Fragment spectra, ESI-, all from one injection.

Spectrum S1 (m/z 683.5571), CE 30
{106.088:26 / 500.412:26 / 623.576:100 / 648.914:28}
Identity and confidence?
Likely inorganic or metal-containing ion. This scan alone may not settle the call. The spectrum may be mixed. Elutes at 17.4 min.

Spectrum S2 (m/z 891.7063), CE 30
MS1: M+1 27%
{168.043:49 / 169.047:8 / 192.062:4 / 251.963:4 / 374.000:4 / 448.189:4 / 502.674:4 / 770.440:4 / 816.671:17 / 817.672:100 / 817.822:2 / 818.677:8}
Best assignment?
Best ion formula, uncertain: C49H98N2O9P-. The selected precursor is its M+2 isotope peak. Elutes at 17.5 min.

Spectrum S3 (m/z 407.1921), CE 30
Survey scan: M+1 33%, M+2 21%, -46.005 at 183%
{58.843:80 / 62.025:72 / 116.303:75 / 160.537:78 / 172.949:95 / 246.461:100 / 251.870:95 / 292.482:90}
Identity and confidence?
Best ion formula, uncertain: C18H31O10-. This scan alone may not settle the call. Much of the strong signal is not assigned to this ion. Elutes at 17.4 min.

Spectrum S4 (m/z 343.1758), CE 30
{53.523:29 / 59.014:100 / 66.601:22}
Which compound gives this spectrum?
Composition C17H27O7-; not identified further. This scan alone may not settle the call. The spectrum may be mixed. Elutes at 17.4 min.

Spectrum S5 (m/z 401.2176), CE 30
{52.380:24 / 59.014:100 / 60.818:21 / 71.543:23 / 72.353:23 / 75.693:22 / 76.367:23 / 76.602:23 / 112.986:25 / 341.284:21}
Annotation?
Composition C20H33O8-; not identified further. Much of the strong signal is not assigned to this ion. The spectrum may be mixed. Elutes at 17.4 min.

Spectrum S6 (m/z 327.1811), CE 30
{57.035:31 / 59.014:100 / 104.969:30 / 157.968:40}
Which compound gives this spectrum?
Best ion formula, uncertain: C17H27O6-. The spectrum may be mixed. Elutes at 17.4 min.

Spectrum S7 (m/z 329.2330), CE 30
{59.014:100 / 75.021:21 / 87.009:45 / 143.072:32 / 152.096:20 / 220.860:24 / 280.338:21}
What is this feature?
Best ion formula, uncertain: C18H33O5-. The spectrum may be mixed. Elutes at 17.4 min.

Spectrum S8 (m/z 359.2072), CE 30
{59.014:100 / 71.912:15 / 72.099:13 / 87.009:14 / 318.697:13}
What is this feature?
Best ion formula, uncertain: C18H31O7-. The spectrum may be mixed. Elutes at 17.4 min.

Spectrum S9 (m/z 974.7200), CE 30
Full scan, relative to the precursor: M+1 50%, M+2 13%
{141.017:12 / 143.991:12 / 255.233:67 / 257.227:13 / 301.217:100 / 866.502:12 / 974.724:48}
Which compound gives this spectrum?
Best ion formula, uncertain: C57H101NO9P-. This scan alone may not settle the call. Elutes at 17.4 min.
Candidates for C57H102NO9P [M-H]-, with the chance of each: CCC=CCC=CCC=CCC=CCC=CCCCC(=O)OCC(COP(=O)(O)OCCNC(=O)CCCCCCC)OC(=O)CCCCCCCCCCCCCCCCCCCCCCC 0.10; CCC=CCC=CCC=CCC=CCC=CCCCC(=O)OCC(COP(=O)(O)OCCNC(=O)CCCCC)OC(=O)CCCCCCCCCCCCCCCCCCCCCCCCC 0.04; CCC=CCC=CCC=CCC=CCC=CCCCC(=O)OCC(COP(=O)(O)OCCNC(=O)CCCCCCCCC)OC(=O)CCCCCCCCCCCCCCCCCCCCC 0.04; not listed 0.82

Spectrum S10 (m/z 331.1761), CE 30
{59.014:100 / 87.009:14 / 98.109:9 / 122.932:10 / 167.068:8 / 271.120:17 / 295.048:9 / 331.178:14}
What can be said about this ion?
Best ion formula, uncertain: C16H27O7-. This scan alone may not settle the call. The spectrum may be mixed. Elutes at 17.4 min.

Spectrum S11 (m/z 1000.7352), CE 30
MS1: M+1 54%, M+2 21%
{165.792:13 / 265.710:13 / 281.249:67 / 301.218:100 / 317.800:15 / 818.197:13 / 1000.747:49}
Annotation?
Best ion formula, uncertain: C59H103NO9P-. Elutes at 17.4 min.
Candidates for C59H104NO9P [M-H]-, with the chance of each: CCC=CCC=CCC=CCC=CCC=CCCCC(=O)OC(COC(=O)CCCCC=CCCCCCCCCCCC)COP(=O)(O)OCCNC(=O)CCCCCCCCCCCCCCC 0.16; CCC=CCC=CCC=CCC=CCC=CCCCC(=O)OC(COC(=O)CCCCCCCC=CCCCCCCCC)COP(=O)(O)OCCNC(=O)CCCCCCCCCCCCCCC 0.09; CCC=CCC=CCC=CCC=CCC=CCCCC(=O)OC(COC(=O)CCCCCCCCCC=CCCCCCC)COP(=O)(O)OCCNC(=O)CCCCCCCCCCCCCCC 0.09; not listed 0.66

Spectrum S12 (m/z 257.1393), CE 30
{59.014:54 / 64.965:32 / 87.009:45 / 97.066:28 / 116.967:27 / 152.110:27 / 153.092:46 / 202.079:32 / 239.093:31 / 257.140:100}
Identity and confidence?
Composition C13H21O5-; not identified further. This scan alone may not settle the call. The spectrum may be mixed. Elutes at 17.4 min.

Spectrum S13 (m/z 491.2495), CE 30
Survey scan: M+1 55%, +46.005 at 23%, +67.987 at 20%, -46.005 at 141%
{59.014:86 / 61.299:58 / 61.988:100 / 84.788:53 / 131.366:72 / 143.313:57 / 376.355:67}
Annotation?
Best ion formula, uncertain: C23H39O11-. Another ion of the same compound would help confirm this. Much of the strong signal is not assigned to this ion. Elutes at 17.5 min.

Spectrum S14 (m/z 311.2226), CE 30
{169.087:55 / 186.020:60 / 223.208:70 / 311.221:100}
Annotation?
Composition C18H31O4-; not identified further. The spectrum may be mixed. Elutes at 17.5 min.

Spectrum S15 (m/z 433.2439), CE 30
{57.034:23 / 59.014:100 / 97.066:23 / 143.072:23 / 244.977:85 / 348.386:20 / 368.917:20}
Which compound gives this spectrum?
Best ion formula, uncertain: C21H37O9-. Another ion of the same compound would help confirm this. The spectrum may be mixed. Elutes at 17.4 min.

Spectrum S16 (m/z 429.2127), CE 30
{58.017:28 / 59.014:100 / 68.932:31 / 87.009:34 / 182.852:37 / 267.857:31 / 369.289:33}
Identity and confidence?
Best ion formula, uncertain: C21H33O9-. This scan alone may not settle the call. Much of the strong signal is not assigned to this ion. The spectrum may be mixed. Elutes at 17.4 min.

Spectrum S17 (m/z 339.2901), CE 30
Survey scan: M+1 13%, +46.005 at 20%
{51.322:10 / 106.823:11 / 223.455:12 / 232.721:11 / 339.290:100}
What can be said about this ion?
Best ion formula, uncertain: C21H39O3-. This scan alone may not settle the call. Elutes at 17.4 min.

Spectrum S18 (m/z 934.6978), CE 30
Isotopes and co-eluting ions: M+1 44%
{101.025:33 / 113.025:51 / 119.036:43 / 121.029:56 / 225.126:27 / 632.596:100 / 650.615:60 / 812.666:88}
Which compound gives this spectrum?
Best ion formula, uncertain: C54H96NO11-. Elutes at 17.4 min.

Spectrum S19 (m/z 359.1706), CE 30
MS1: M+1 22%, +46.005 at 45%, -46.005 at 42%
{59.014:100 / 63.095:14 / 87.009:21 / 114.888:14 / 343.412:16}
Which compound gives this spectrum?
Best ion formula, uncertain: C17H27O8-. Elutes at 17.4 min.

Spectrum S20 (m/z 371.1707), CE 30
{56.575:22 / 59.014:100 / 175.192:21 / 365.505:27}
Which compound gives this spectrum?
Composition C18H27O8-; not identified further. This scan alone may not settle the call. The spectrum may be mixed. Elutes at 17.4 min.

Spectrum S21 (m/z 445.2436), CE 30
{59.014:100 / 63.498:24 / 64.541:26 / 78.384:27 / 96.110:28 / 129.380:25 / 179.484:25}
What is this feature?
Best ion formula, uncertain: C22H37O9-. This scan alone may not settle the call. Much of the strong signal is not assigned to this ion. The spectrum may be mixed. Elutes at 17.5 min.

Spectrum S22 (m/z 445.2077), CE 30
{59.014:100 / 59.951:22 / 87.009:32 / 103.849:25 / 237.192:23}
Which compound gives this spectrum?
No annotation. The spectrum may be mixed. Elutes at 17.4 min.

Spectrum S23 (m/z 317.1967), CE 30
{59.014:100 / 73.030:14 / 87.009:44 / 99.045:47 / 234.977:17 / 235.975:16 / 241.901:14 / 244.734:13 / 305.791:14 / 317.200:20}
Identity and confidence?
Best ion formula, uncertain: C16H29O6-. The spectrum may be mixed. Elutes at 17.5 min.

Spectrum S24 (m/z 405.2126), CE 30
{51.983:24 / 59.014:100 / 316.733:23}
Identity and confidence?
Best ion formula, uncertain: C19H33O9-. The spectrum may be mixed. Elutes at 17.4 min.

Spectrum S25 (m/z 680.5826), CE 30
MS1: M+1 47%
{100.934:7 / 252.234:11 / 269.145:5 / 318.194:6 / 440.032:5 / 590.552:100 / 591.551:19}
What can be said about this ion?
Formula candidates: C41H78NO6- 0.45. Elutes at 17.4 min.

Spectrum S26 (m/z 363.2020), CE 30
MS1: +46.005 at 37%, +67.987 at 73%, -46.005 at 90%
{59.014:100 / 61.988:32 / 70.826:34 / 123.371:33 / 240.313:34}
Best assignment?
Composition C17H31O8-; not identified further. This scan alone may not settle the call. Much of the strong signal is not assigned to this ion. Elutes at 17.4 min.

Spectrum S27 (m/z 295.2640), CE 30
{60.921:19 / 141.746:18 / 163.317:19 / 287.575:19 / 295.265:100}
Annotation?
Composition C19H35O2-; not identified further. Possibly formed in the source. The spectrum may be mixed. Elutes at 17.4 min.

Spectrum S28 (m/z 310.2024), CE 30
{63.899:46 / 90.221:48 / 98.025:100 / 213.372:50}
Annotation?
Best ion formula, uncertain: C17H28NO4-. This scan alone may not settle the call. Much of the strong signal is not assigned to this ion. Elutes at 17.4 min.

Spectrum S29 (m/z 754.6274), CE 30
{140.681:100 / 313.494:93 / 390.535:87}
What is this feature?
Best ion formula, uncertain: C45H85O8-. The selected precursor is its M+1 isotope peak. Elutes at 17.4 min.

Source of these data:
Sample origin: Caenorhabditis elegans
Mass spectrometer: Thermo Orbitrap ID-X Tribrid
Time: day 1 adult
Material: whole worms (day 1 adults)
Medium: NGM plates with OP50, 51 mM NaCl
Genotype: osm-8(dr170) mutant
Method: negative mode lipidomics, C18
Sample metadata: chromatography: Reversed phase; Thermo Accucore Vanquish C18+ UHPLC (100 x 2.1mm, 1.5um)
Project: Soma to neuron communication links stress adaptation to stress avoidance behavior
